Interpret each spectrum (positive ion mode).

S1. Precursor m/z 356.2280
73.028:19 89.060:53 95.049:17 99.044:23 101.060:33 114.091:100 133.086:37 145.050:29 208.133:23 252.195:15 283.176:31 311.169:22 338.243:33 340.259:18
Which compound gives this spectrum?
Best ion formula, uncertain: C15H34NO8+. A better scan would help confirm this. Retention time: 2.6 min.
Assigned peaks: 311.169 C13H27O8+ loss of C2H7N | 208.133 C12H18NO2+ loss of C3H16O6 | 145.050 C6H9O4+ | 133.086 C6H13O3+ | 101.060 C5H9O2+ | 99.044 C5H7O2+ | 95.049 C6H7O+ | 89.060 C4H9O2+ | 73.028 C3H5O2+

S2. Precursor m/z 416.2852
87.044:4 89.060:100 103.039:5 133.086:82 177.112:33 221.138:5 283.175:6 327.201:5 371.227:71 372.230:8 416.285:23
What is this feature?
Likely formula C18H38O9 ([M+NH4]+, ion C18H42NO9+). Class: Organooxygen compounds. Retention time: 2.6 min.
Assigned peaks: 416.285 C18H42NO9+ (precursor) | 371.227 C16H35O9+ loss of C2H7N | 327.201 C14H31O8+ loss of C4H11NO | 283.175 C12H27O7+ loss of C6H15NO2 | 221.138 C10H21O5+ loss of C8H21NO4 | 177.112 C8H17O4+ | 133.086 C6H13O3+ | 103.039 C4H7O3+ | 89.060 C4H9O2+ | 87.044 C4H7O2+
Ranked candidates for C18H38O9 [M+NH4]+: 3,6,9,12,15,18,21,24-octaoxahexacosan-1-ol, CCOCCOCCOCCOCCOCCOCCOCCOCCO, p=0.41 | none of these, p=0.59

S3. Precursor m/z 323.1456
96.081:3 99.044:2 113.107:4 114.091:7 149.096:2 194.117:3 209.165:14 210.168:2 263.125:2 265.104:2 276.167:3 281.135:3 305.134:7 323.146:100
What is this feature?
Likely formula C15H24O6 ([M+Na]+, ion C15H24NaO6+). Retention time: 2.6 min.

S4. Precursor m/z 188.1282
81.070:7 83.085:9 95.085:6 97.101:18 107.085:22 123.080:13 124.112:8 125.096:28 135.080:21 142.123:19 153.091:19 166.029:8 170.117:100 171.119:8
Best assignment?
Tentatively 9-amino-9-oxononanoic acid, NC(=O)CCCCCCCC(=O)O (C9H17NO3, [M+H]+). Class: Fatty Acyls. Retention time: 2.6 min.
Assigned peaks: 170.117 C9H16NO2+ loss of H2O | 153.091 C9H13O2+ loss of H2O + NH3 | 142.123 C8H16NO+ loss of CH2O2 | 135.080 C9H11O+ loss of 2 H2O + NH3 | 125.096 C8H13O+ loss of CH5NO2 | 124.112 C8H14N+ loss of CH2O2 + H2O | 123.080 C8H11O+ loss of CH7NO2 | 107.085 C8H11+ loss of CH7NO3 | 97.101 C7H13+ loss of C2H5NO3 | 95.085 C7H11+ loss of C2H7NO3 | 83.085 C6H11+ loss of C3H7NO3 | 81.070 C6H9+ loss of C3H9NO3
Ranked candidates for C9H17NO3 [M+H]+: 9-amino-9-oxononanoic acid, NC(=O)CCCCCCCC(=O)O, p=0.50 | 8-amino-7-oxononanoic acid, CC(N)C(=O)CCCCCC(=O)O, p=0.07 | 8-amino-2-methyl-8-oxooctanoic acid, CC(CCCCCC(N)=O)C(=O)O, p=0.05 | none of these, p=0.38

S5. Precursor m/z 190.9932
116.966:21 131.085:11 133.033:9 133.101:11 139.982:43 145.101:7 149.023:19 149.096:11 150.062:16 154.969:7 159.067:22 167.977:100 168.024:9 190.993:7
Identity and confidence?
Reads as inorganic or metal-containing ion. Retention time: 2.6 min.

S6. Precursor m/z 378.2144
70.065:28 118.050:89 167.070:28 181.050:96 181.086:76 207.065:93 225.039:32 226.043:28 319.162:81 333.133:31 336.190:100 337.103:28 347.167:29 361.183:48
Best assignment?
Fragments with one fitting formula: 118.050 C4H8NO3+, 70.065 C4H8N+. Possible markers: 70.065 (proline immonium). Retention time: 2.6 min.

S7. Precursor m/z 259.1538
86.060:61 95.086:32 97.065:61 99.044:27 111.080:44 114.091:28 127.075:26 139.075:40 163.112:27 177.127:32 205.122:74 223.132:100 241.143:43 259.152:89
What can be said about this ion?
Mass differences fit H2O to 241.143, 2 H2O to 223.132, 3 H2O to 205.122. Fragments with one fitting formula: 127.075 C7H11O2+, 114.091 C6H12NO+, 111.080 C7H11O+, 99.044 C5H7O2+, 97.065 C6H9O+, 95.086 C7H11+, 86.060 C4H8NO+. Retention time: 2.6 min.

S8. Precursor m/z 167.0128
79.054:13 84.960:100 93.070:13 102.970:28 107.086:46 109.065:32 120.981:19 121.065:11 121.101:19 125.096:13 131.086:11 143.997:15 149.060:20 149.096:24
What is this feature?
Probably not a sample metabolite as such: calcium adduct ion, CaC5H7N2O2+. Retention time: 2.7 min.

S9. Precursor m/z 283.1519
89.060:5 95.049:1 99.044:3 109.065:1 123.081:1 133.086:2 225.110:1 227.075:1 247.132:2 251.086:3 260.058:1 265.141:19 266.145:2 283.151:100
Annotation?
Mass differences fit H2O to 265.141. Fragments with one fitting formula: 133.086 C6H13O3+, 99.044 C5H7O2+, 95.049 C6H7O+, 89.060 C4H9O2+. Possible markers: 89.060 (polyethylene glycol unit). Formula candidates: C13H24NaO5+, score 0.34. Retention time: 2.7 min.

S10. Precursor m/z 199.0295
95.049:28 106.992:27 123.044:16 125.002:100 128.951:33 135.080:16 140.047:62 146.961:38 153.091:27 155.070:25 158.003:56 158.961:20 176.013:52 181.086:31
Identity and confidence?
Fragments with one fitting formula: 123.044 C7H7O2+. Retention time: 2.7 min.

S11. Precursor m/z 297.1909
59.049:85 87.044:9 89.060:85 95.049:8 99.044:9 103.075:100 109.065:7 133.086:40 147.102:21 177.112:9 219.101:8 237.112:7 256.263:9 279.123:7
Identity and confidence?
Tentatively hexaethylene glycol monomethyl ether, COCCOCCOCCOCCOCCOCCO (C13H28O7, [M+H]+). Class: Organooxygen compounds. Retention time: 2.7 min.
Assigned peaks: 177.112 C8H17O4+ loss of C5H12O3 | 147.102 C7H15O3+ loss of C6H14O4 | 133.086 C6H13O3+ loss of C7H16O4 | 109.065 C7H9O+ loss of C6H20O6 | 103.075 C5H11O2+ loss of C8H18O5 | 99.044 C5H7O2+ loss of C8H22O5 | 95.049 C6H7O+ | 89.060 C4H9O2+ | 87.044 C4H7O2+ | 59.049 C3H7O+
Ranked candidates for C13H28O7 [M+H]+: hexaethylene glycol monomethyl ether, COCCOCCOCCOCCOCCOCCO, p=0.69 | none of these, p=0.31

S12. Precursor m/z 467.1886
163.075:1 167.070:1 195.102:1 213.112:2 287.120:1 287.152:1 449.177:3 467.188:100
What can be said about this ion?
Likely formula C21H32O10 ([M+Na]+, ion C21H32NaO10+). Retention time: 2.7 min.
Assigned peaks: 467.188 C21H32NaO10+ (precursor) | 449.177 C21H30NaO9+ loss of H2O | 213.112 C11H17O4+ | 195.102 C11H15O3+ | 167.070 C9H11O3+ | 163.075 C10H11O2+

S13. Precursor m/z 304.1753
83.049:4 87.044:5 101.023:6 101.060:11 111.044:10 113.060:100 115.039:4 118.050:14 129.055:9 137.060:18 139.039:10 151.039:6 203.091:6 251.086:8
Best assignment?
Tentatively C=C(C)C(=O)OCCOCCOCCOC(=O)C(=C)C (C14H22O6, [M+NH4]+). Retention time: 2.7 min.
Assigned peaks: 203.091 C9H15O5+ loss of C5H11NO | 151.039 C8H7O3+ loss of C6H19NO3 | 139.039 C7H7O3+ loss of C7H19NO3 | 137.060 C8H9O2+ loss of C6H17NO4 | 129.055 C6H9O3+ loss of C8H17NO3 | 115.039 C5H7O3+ loss of C9H19NO3 | 113.060 C6H9O2+ loss of C8H17NO4 | 111.044 C6H7O2+ loss of C8H19NO4 | 101.060 C5H9O2+ | 101.023 C4H5O3+ | 87.044 C4H7O2+ | 83.049 C5H7O+
Ranked candidates for C14H22O6 [M+NH4]+: C=C(C)C(=O)OCCOCCOCCOC(=O)C(=C)C, p=0.61 | 9,10-dihydro-(6R,11R,12R,14R)-colletodiol, CC1CC(O)C(O)CCC(=O)OC(C)CC=CC(=O)O1, p=0.03 | 8-[2-(2-methylprop-2-enoyloxy)ethoxy]-8-oxooctanoic acid, C=C(C)C(=O)OCCOC(=O)CCCCCCC(=O)O, p=0.03 | none of these, p=0.33

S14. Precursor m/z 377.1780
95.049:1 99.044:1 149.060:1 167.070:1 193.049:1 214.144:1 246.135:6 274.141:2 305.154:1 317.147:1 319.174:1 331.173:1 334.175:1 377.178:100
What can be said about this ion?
Best ion formula, uncertain: C15H30NaO9+. A better scan would help confirm this. Retention time: 2.7 min.
Assigned peaks: 377.178 C15H30NaO9+ (precursor) | 331.173 C14H28NaO7+ loss of CH2O2 | 319.174 C15H27O7+ loss of H3NaO2 | 193.049 C10H9O4+ loss of C5H21NaO5 | 167.070 C9H11O3+ | 149.060 C9H9O2+ | 99.044 C5H7O2+ | 95.049 C6H7O+

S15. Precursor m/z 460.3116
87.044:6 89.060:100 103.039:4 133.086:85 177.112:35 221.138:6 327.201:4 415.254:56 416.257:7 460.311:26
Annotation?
Tentatively PEG-10EO, CCOCCOCCOCCOCCOCCOCCOCCOCCOCCO (C20H42O10, [M+NH4]+). Class: Organooxygen compounds. Retention time: 2.8 min.
Assigned peaks: 460.311 C20H46NO10+ (precursor) | 415.254 C18H39O10+ loss of C2H7N | 327.201 C14H31O8+ loss of C6H15NO2 | 221.138 C10H21O5+ | 177.112 C8H17O4+ | 133.086 C6H13O3+ | 103.039 C4H7O3+ | 89.060 C4H9O2+ | 87.044 C4H7O2+
Ranked candidates for C20H42O10 [M+NH4]+: PEG-10EO, CCOCCOCCOCCOCCOCCOCCOCCOCCOCCO, p=0.55 | none of these, p=0.45

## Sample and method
Instrument: Q Exactive
This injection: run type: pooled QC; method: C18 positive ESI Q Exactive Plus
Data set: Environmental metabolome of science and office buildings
Tags: built environment
Accession: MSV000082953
